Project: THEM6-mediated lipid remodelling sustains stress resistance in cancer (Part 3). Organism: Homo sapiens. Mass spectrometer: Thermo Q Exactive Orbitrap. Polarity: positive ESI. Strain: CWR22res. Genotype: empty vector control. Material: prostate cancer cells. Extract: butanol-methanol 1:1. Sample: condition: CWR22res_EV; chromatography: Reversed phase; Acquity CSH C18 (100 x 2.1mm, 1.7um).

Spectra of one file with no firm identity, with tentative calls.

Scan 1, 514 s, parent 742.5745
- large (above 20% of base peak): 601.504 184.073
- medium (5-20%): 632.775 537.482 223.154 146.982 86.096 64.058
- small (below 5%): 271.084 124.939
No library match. Ranked ion formulas (unconfirmed): C40H82NNaO7P+, score 0.15.

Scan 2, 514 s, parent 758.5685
- large (above 20% of base peak): 184.073 [C5H15NO4P+]
- medium (5-20%): 758.567 [precursor]
- small (below 5%): 86.096
Ion C42H81NO8P+, likely [M+H]+ of C42H80NO8P; structure open. Class: Glycerophospholipids.

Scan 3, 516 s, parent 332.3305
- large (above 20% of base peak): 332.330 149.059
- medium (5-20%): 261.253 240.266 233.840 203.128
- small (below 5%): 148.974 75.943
Ion formula probably C23H42N+.

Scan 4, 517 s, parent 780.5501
- large (above 20% of base peak): 721.476 [C39H71NaO8P+ (loss of C3H9N)] 677.166 597.486 511.182 184.073 170.197 146.981 [C2H5NaO4P+] 74.923
Ion formula probably C42H80NNaO8P+. Class: Glycerophospholipids.

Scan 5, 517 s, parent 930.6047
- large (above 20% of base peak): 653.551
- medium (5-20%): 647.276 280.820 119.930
Ion formula probably C49H89NO13P+.

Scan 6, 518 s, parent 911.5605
- large (above 20% of base peak): 911.562 [precursor] 562.358 542.155 339.048 283.018 [C6H13NaO9P+]
Ion C47H85NaO13P+, likely [M+Na]+ of C47H85O13P; structure open. Class: Glycerophospholipids.

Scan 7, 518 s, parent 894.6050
- large (above 20% of base peak): 617.549 [C40H73O4+]
- medium (5-20%): 723.260 129.156 117.007
Ion C46H89NO13P+, likely [M+NH4]+ of C46H85O13P; structure open. Class: Glycerophospholipids.

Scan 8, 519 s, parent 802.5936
- large (above 20% of base peak): 184.073 [C5H15NO4P+]
- medium (5-20%): 660.948 578.874 520.436 [C32H58NO4+] 347.302 315.854 203.260 183.138 [C11H19O2+] 92.006 81.084
Probably PC 36:2;O, C44H84NO9P, as [M+H]+.

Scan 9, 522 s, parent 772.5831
- large (above 20% of base peak): 184.073 [C5H15NO4P+]
- medium (5-20%): 772.583 [precursor]
- small (below 5%): 86.096
Ion formula probably C43H83NO8P+.

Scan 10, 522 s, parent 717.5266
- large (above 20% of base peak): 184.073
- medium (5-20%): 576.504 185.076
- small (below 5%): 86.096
The ion is C39H75NO8P+. Class: Glycerophospholipids. The selected precursor is its M+1 isotope peak.

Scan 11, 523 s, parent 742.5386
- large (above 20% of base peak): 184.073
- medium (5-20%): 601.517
Ion formula probably C39H78NNaO8P+. Another ion of the same compound would help confirm this.

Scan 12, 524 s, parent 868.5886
- large (above 20% of base peak): 781.006 591.531 [C38H71O4+] 589.398 502.846 348.111 [C18H21O5P+•] 281.152 [C19H21O2+] 173.031 [C6H7NO5+•] 104.079
- medium (5-20%): 206.124 89.095 [C5H13O+]
Ion formula probably C44H87NO13P+.

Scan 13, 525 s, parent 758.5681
- large (above 20% of base peak): 184.073 [C5H15NO4P+]
- medium (5-20%): 758.566 [precursor]
- small (below 5%): 86.096
Ion C42H81NO8P+, likely [M+H]+ of C42H80NO8P; structure open. Class: Glycerophospholipids.

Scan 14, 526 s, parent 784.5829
- large (above 20% of base peak): 184.073 [C5H15NO4P+]
- medium (5-20%): 784.582 [precursor]
- small (below 5%): 86.096
Ion C44H83NO8P+, likely [M+H]+ of C44H82NO8P; structure open. Class: Glycerophospholipids.

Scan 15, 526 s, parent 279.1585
- large (above 20% of base peak): 149.023 [C8H5O3+ (loss of C8H18O)] 57.070 [C4H9+]
- small (below 5%): 209.080 205.085 191.070 167.033
[M+H]+ of C16H22O4; a weak lead is Dibutyl phthalate, CCCCOC(=O)c1ccccc1C(=O)OCCCC or something close to it. Class: Benzene and substituted derivatives.
Chance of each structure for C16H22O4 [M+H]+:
- Dibutyl phthalate, CCCCOC(=O)c1ccccc1C(=O)OCCCC: 0.55
- Diisobutyl phthalate, CC(C)COC(=O)c1ccccc1C(=O)OCC(C)C: 0.11
- something else: 0.34

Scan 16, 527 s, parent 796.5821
- large (above 20% of base peak): 184.073 [C5H15NO4P+]
- small (below 5%): 796.573 [precursor] 753.473 394.959 361.273 100.989 69.919 56.057
Ion formula probably C45H83NO8P+. A better scan would help confirm this.
